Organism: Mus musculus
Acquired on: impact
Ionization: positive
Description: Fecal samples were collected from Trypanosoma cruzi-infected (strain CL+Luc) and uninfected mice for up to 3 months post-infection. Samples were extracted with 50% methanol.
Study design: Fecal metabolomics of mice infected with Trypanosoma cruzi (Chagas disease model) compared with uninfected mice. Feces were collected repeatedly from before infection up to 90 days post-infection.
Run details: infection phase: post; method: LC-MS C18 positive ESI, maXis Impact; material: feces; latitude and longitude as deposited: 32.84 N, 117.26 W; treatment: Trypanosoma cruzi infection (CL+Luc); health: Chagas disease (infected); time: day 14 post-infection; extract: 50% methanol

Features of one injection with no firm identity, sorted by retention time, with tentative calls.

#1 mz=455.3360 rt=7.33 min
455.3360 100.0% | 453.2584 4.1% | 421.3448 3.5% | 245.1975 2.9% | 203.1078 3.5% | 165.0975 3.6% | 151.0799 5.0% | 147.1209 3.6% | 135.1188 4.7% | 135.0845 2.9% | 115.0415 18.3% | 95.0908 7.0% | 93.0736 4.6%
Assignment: Best ion formula, uncertain: C24H48NaO6+. This scan alone may not settle the call.

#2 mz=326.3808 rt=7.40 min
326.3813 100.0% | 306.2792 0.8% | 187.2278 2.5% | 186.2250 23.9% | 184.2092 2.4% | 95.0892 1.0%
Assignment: Best ion formula, uncertain: C22H48N+. This scan alone may not settle the call.

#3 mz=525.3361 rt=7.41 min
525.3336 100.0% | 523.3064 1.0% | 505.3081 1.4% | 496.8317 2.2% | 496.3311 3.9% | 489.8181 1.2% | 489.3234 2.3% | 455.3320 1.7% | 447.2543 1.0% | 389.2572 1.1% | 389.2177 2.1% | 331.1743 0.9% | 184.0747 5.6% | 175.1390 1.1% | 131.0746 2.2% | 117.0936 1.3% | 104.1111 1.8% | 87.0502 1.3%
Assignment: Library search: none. No confident formula.

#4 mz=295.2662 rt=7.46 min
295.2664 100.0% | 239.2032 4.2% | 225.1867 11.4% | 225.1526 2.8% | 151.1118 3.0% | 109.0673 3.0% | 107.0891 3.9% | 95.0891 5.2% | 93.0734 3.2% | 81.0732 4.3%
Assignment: Best ion formula, uncertain: C19H35O2+. This scan alone may not settle the call.

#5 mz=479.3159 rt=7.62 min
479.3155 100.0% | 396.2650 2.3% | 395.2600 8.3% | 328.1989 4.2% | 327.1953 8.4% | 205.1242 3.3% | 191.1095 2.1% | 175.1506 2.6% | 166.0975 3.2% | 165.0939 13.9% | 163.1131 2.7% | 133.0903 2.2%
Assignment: Likely formula C29H44O4 ([M+Na]+, ion C29H44NaO4+).

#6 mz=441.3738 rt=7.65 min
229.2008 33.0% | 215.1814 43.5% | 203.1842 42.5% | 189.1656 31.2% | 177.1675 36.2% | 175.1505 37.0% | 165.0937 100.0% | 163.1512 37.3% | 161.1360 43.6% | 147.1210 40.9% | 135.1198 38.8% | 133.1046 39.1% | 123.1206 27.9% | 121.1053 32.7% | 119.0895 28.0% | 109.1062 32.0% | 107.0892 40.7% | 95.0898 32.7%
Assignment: The ion is C30H49O2+. This scan alone may not settle the call. Some main peaks are unassigned, so the spectrum may be mixed.

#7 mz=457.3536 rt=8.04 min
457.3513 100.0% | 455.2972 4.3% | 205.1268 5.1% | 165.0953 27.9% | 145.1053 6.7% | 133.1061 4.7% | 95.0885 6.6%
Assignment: Best ion formula, uncertain: C26H49O6+.

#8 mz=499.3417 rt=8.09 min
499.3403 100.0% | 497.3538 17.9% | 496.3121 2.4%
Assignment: Best ion formula, uncertain: C29H48NaO5+. This scan alone may not settle the call.

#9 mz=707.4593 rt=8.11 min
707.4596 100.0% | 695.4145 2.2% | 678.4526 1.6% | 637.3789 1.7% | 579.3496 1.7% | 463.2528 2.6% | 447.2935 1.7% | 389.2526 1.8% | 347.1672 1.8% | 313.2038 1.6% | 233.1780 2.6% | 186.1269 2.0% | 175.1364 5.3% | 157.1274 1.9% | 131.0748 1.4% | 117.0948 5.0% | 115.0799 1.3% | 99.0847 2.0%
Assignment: Best ion formula, uncertain: C34H68NaO13+. This scan alone may not settle the call.

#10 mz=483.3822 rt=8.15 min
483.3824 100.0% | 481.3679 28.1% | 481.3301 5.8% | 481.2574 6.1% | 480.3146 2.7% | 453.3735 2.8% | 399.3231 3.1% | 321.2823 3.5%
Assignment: Best ion formula, uncertain: C30H52NaO3+. This scan alone may not settle the call.

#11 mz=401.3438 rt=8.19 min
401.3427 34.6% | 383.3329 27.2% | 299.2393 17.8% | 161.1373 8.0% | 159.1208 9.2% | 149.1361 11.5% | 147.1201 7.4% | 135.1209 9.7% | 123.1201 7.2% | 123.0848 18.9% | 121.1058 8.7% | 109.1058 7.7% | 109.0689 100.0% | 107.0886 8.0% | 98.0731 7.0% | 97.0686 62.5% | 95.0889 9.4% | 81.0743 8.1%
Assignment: Likely formula C27H44O2 ([M+H]+, ion C27H45O2+). Some main peaks are unassigned, so the spectrum may be mixed.

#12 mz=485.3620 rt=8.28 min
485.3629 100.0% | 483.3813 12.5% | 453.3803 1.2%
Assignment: The ion is C29H50NaO4+. Another ion of the same compound would help confirm this.

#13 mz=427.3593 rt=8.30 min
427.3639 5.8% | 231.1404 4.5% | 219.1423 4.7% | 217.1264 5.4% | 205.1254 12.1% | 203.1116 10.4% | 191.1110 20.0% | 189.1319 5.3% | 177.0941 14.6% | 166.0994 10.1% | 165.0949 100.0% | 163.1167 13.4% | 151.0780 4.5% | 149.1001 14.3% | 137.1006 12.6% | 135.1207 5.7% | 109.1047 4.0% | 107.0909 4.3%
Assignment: The ion is C29H47O2+. This scan alone may not settle the call. Some main peaks are unassigned, so the spectrum may be mixed.

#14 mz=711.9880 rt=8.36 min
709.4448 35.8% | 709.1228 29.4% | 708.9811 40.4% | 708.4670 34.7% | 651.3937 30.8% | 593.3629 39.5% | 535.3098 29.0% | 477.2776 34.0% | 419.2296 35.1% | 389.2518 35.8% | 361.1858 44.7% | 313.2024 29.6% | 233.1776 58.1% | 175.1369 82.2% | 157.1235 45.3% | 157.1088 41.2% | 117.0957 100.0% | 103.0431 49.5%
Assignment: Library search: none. No confident formula.

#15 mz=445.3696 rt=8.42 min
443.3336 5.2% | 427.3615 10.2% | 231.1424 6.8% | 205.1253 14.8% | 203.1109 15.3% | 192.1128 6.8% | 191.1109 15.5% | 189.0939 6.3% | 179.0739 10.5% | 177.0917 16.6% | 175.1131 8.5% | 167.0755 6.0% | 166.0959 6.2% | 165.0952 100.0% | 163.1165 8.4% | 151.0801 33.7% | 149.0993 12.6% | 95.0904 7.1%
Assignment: The ion is C29H49O3+. This scan alone may not settle the call. Some main peaks are unassigned, so the spectrum may be mixed.

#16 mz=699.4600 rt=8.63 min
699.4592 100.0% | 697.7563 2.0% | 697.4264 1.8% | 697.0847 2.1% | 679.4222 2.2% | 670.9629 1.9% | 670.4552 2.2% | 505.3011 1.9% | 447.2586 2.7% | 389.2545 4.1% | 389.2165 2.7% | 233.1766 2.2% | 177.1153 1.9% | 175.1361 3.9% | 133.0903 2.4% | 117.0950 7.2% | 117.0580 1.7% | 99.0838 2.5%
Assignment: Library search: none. No confident formula.

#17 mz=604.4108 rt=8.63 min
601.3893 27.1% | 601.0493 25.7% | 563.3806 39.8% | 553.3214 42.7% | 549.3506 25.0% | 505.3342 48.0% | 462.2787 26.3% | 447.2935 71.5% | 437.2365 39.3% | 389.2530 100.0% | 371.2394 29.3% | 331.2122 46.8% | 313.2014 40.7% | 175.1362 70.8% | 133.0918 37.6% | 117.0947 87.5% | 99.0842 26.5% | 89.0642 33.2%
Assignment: Best ion formula, uncertain: C28H62NO10S+. This spectrum alone may not be enough to confirm it.

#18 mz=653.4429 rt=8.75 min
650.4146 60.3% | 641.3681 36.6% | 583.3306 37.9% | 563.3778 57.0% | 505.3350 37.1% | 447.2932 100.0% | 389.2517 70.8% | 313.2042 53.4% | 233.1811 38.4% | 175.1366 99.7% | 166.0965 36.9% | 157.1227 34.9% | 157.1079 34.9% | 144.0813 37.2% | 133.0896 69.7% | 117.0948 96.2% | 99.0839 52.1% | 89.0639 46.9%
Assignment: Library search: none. No confident formula.

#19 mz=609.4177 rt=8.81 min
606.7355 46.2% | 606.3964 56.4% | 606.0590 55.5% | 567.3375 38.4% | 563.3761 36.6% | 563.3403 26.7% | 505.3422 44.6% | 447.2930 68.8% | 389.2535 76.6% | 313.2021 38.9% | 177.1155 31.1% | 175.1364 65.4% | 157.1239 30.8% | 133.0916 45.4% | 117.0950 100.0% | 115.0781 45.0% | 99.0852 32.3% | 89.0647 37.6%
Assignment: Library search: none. No confident formula. Mass differences fit C2H6O to 563.3761.

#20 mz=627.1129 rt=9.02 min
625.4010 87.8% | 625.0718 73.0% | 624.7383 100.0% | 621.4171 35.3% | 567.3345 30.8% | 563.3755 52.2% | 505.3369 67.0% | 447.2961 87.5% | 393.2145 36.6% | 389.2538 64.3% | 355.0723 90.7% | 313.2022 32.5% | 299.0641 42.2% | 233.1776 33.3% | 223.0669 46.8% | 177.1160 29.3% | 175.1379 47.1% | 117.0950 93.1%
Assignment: Reads as siloxane background ion. This scan alone may not settle the call.

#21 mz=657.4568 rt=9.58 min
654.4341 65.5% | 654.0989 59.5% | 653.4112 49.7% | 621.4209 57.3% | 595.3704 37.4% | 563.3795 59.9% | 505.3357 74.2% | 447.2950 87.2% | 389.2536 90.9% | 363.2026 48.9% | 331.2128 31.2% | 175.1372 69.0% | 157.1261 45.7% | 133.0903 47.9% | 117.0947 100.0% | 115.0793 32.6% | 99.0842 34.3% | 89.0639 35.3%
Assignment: Best ion formula, uncertain: C34H66NaO10+. This spectrum alone may not be enough to confirm it. Some main peaks are unassigned, so the spectrum may be mixed.

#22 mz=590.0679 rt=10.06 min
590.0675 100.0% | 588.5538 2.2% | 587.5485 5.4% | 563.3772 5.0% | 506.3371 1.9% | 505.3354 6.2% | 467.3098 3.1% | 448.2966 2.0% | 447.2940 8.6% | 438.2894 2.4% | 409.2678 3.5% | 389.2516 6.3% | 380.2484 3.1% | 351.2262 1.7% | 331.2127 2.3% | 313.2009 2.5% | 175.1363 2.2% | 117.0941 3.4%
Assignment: Reads as inorganic or metal-containing ion. This scan alone may not settle the call.

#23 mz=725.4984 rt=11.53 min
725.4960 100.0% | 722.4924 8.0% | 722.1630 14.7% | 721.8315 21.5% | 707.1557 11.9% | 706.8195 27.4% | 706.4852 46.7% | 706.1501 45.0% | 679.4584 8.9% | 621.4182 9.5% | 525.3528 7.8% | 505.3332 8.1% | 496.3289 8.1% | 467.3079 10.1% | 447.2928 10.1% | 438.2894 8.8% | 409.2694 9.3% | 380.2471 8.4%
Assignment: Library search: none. No confident formula. Mass differences fit C2H6O to 679.4584.

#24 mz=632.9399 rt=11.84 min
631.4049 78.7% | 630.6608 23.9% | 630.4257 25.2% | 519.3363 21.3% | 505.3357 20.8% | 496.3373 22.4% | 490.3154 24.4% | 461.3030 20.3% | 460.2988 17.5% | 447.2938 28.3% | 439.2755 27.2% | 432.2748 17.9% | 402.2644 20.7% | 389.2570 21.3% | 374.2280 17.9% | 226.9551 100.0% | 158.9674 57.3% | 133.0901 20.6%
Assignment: Reads as inorganic or metal-containing ion. This scan alone may not settle the call.

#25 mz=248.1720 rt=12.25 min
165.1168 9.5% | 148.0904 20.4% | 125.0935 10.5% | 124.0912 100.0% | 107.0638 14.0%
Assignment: Best ion formula, uncertain: C12H19N6+. The selected precursor is its M+1 isotope peak.
